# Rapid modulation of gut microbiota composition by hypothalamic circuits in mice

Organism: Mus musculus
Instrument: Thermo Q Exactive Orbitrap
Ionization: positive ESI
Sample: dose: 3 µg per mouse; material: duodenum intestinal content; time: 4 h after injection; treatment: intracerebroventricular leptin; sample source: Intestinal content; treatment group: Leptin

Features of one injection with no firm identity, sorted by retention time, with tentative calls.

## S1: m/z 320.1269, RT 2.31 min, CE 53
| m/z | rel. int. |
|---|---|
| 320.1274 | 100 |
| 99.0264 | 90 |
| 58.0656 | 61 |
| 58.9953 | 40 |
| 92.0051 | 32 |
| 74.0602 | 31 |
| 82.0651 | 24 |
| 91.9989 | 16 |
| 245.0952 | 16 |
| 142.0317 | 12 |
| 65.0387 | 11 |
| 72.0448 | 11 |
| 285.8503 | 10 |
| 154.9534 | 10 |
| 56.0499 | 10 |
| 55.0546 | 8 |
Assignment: Mass differences fit C2H5NO2 to 245.0952. Small ions: 82.0651 C5H8N+, 74.0602 C3H8NO+, 72.0448 C3H6NO+, 65.0387 C5H5+, 58.0656 C3H8N+. Candidate ion formulas, none certain: C12H22N3O5S+ (72% of fragment height). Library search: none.

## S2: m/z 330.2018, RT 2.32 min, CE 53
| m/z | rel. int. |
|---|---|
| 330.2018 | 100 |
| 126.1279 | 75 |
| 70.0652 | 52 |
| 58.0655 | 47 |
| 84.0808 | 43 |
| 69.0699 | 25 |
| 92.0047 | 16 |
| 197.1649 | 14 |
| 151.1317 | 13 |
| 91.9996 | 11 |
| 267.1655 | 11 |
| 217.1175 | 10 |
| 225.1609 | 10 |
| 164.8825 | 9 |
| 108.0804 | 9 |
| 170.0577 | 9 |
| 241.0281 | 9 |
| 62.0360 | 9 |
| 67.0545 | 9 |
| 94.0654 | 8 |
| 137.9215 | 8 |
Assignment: Small ions: 126.1279 C8H16N+, 84.0808 C5H10N+, 70.0652 C4H8N+, 69.0699 C5H9+, 58.0655 C3H8N+. Commonly read as 84.0808 (lysine or pipecolate immonium), 70.0652 (proline immonium), though other structures fit. Candidate ion formulas, none certain: C15H28N3O5+ (64% of fragment height). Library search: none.

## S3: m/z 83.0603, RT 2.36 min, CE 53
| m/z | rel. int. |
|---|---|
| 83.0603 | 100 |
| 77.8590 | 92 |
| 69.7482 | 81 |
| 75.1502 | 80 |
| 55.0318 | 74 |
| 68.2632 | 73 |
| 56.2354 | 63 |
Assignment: The ion is C4H7N2+. A better scan would help confirm this. Some main peaks are unassigned, so the spectrum may be mixed.

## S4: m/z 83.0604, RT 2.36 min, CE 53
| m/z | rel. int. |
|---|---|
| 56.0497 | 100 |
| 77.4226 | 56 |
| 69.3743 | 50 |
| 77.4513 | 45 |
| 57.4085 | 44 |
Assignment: Mass differences fit HCN to 56.0497. The ion is C4H7N2+. A better scan would help confirm this. Some main peaks are unassigned, so the spectrum may be mixed.

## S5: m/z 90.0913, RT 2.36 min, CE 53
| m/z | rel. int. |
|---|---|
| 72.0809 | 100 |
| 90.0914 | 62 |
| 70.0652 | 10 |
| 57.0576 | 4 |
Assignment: Mass differences fit H2O to 72.0809. Likely Dimethylethanolamine, CN(C)CCO (C4H11NO, [M+H]+). Likely class: Organonitrogen compounds. Estimated probability 0.77.
Structure candidates for C4H11NO [M+H]+, most likely first: Dimethylethanolamine, CN(C)CCO (0.77) | none of these (0.23)

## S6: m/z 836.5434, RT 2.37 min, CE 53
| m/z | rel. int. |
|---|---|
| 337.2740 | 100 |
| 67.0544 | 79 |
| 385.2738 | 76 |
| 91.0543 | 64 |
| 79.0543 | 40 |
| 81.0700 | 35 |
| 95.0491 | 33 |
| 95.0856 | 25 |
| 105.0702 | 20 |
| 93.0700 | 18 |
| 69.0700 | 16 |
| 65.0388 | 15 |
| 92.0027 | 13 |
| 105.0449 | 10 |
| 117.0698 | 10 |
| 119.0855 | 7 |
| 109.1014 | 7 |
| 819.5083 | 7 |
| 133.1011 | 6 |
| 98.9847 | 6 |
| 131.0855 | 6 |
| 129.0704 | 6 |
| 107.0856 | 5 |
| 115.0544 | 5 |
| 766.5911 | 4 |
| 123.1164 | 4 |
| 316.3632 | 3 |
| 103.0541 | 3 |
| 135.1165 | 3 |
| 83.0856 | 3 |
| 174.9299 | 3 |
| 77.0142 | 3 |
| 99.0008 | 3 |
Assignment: Main product ions: 385.2738 C25H37O3+, 337.2740 C21H37O3+, 91.0543 C7H7+, 67.0544 C5H7+. Best ion formula, uncertain: C46H79NO10P+.

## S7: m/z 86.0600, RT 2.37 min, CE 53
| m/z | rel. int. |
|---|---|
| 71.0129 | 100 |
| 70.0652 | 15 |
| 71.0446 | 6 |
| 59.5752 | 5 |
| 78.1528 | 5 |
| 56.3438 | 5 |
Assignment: Best ion formula, uncertain: C4H8NO+. Some main peaks are unassigned, so the spectrum may be mixed.

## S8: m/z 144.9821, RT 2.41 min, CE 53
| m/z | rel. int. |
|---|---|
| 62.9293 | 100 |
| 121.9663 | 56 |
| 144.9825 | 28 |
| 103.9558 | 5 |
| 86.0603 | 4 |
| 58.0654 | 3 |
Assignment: Likely inorganic or metal-containing ion. Estimated probability 0.80.

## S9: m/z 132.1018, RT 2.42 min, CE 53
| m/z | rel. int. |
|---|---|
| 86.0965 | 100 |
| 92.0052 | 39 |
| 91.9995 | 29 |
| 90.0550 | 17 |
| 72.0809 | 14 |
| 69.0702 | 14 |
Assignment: Mass differences fit C3H6 to 90.0550, CH2O2 to 86.0965, C2H4O2 to 72.0809. Peaks explained: 90.0550 C3H8NO2+, 86.0965 C5H12N+, 72.0809 C4H10N+, 69.0702 C5H9+. Likely formula C6H13NO2 ([M+H]+, ion C6H14NO2+). Likely class: Carboxylic acids and derivatives. Estimated probability 0.85.
Structure candidates for C6H13NO2 [M+H]+, most likely first: Leucine, CC(C)CC(N)C(=O)O (0.11) | Isoleucine, CCC(C)C(N)C(=O)O (0.07) | none of these (0.82)

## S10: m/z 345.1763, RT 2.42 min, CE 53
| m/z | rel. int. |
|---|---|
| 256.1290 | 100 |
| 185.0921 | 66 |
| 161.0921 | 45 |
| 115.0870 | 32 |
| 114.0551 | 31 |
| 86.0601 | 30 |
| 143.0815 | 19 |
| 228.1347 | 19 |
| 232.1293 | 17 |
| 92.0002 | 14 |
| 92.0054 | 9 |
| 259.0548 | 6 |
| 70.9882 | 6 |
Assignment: Fragments: 256.1290 C11H18N3O4+, 185.0921 C8H13N2O3+, 161.0921 C6H13N2O3+, 115.0870 C5H11N2O+. Likely CC(=O)NC(C)C(=O)NC(C)C(=O)NC(C)C(=O)NC(C)C(=O)O or a close isomer (C14H24N4O6, [M+H]+). Likely class: Polypeptides. Estimated probability 0.75.
Structure candidates for C14H24N4O6 [M+H]+, most likely first: CC(=O)NC(C)C(=O)NC(C)C(=O)NC(C)C(=O)NC(C)C(=O)O (0.75) | none of these (0.25)

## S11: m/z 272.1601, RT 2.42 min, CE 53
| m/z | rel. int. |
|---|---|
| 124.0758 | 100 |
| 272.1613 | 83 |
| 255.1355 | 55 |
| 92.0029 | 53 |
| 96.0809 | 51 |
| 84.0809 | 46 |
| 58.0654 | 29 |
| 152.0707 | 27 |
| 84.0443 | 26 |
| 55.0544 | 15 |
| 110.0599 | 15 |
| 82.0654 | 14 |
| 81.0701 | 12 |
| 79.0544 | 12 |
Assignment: Assigned ions: 124.0758 C7H10NO+, 96.0809 C6H10N+, 84.0809 C5H10N+. Best ion formula, uncertain: C12H22N3O4+. Estimated probability 0.76.

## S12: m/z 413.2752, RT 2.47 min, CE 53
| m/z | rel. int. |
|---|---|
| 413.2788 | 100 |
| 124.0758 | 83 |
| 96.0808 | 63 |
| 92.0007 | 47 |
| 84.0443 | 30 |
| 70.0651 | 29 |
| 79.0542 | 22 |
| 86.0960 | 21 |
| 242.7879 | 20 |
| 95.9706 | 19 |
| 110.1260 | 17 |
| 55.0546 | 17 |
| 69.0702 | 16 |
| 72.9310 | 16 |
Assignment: Small ions: 124.0758 C7H10NO+, 96.0808 C6H10N+, 84.0443 C4H6NO+, 79.0542 C6H7+, 70.0651 C4H8N+. Commonly read as 84.0443 (glutamate or glutamine fragment), 70.0651 (proline immonium), though other structures fit. Candidate ion formulas, none certain: C20H37N4O5+ (69% of fragment height). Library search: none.

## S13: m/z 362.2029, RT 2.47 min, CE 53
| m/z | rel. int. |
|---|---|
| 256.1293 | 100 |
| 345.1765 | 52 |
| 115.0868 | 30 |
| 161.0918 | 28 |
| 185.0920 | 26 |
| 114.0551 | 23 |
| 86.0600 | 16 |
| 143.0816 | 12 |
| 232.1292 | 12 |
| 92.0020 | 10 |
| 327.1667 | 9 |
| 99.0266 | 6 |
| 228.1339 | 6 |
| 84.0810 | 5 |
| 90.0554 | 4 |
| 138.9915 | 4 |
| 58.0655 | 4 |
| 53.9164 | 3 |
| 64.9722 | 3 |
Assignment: Mass differences fit NH3 to 345.1765. Main product ions: 345.1765 C14H25N4O6+, 256.1293 C11H18N3O4+, 161.0918 C6H13N2O3+, 115.0868 C5H11N2O+. Tentatively CC(=O)NC(C)C(=O)NC(C)C(=O)NC(C)C(=O)NC(C)C(=O)O or a related isomer (C14H24N4O6, [M+NH4]+). Likely class: Polypeptides. Estimated probability 0.64.
Structure candidates for C14H24N4O6 [M+NH4]+, most likely first: CC(=O)NC(C)C(=O)NC(C)C(=O)NC(C)C(=O)NC(C)C(=O)O (0.64) | none of these (0.36)

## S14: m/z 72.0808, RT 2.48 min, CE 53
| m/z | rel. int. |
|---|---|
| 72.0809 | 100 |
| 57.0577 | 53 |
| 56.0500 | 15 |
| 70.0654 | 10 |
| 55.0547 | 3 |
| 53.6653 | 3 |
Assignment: Fragment formulas: 56.0500 C3H6N+, 55.0547 C4H7+. The ion is C4H10N+. Estimated probability 1.00.

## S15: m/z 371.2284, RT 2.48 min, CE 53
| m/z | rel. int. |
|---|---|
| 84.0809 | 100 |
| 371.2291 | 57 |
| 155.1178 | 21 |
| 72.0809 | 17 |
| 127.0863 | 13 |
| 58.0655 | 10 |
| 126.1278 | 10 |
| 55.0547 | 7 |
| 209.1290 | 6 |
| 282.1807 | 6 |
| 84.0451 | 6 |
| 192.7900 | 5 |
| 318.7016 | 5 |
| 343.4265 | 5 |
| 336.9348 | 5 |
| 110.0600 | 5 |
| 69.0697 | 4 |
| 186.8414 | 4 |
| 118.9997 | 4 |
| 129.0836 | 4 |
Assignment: Best ion formula, uncertain: C17H31N4O5+. This spectrum alone may not be enough to confirm it. Estimated probability 0.59.
